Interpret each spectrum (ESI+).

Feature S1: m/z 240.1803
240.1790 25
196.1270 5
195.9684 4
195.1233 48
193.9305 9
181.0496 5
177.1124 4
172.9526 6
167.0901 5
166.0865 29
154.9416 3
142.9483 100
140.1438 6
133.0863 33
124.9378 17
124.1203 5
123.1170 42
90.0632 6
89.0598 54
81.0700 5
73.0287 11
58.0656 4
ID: Composition C10H26NO5+; not identified further. This scan alone may not settle the call. Retention time: 43 s.

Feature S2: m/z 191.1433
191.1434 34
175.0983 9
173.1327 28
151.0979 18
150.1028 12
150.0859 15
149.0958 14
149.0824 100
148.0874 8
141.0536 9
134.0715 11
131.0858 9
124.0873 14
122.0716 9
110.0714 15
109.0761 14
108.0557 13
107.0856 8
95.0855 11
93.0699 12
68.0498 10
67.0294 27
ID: Ion formula probably C13H19O+. Retention time: 473 s.

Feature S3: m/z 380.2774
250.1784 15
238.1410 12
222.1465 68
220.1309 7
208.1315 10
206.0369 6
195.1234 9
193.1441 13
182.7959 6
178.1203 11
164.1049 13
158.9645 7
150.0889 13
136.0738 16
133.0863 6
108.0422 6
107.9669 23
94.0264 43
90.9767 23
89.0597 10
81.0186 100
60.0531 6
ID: By mass alone: 133.0863 C6H13O3+, 89.0597 C4H9O2+. No confident formula. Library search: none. Retention time: 445 s.

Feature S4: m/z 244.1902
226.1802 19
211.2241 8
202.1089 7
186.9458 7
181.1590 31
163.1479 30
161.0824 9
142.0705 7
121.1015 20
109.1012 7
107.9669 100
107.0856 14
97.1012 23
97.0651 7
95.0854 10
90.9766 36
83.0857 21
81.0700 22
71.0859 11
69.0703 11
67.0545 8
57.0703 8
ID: Likely formula C13H25NO3 ([M+H]+, ion C13H26NO3+). Confidence 0.91. Retention time: 449 s.
Peaks: 57.0703 = C4H9+; 67.0545 = C5H7+; 69.0703 = C5H9+; 71.0859 = C5H11+; 81.0700 = C6H9+; 83.0857 = C6H11+; 95.0854 = C7H11+; 97.0651 = C6H9O+; 97.1012 = C7H13+; 107.0856 = C8H11+; 109.1012 = C8H13+; 121.1015 = C9H13+; 163.1479 = C12H19+ (CH7NO3 lost); 181.1590 = C12H21O+ (CH5NO2 lost); 226.1802 = C13H24NO2+ (H2O lost)
Ranked candidates for C13H25NO3 [M+H]+: 13-amino-13-oxotridecanoic acid, NC(=O)CCCCCCCCCCCC(=O)O (in silico): 12%; something else: 88%

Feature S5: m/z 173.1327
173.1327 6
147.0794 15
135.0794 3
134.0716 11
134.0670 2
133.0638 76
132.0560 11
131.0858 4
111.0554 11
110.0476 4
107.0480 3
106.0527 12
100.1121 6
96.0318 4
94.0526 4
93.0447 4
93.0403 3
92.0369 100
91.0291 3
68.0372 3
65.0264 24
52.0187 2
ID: Ion formula probably C13H17+. Another ion of the same compound would help confirm this. Some main peaks are unassigned, so the spectrum may be mixed. Retention time: 473 s.

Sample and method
MS platform: Q Exactive
Study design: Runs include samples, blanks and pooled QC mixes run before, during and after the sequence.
Project: Laboratory UC Berkeley Metabolomics
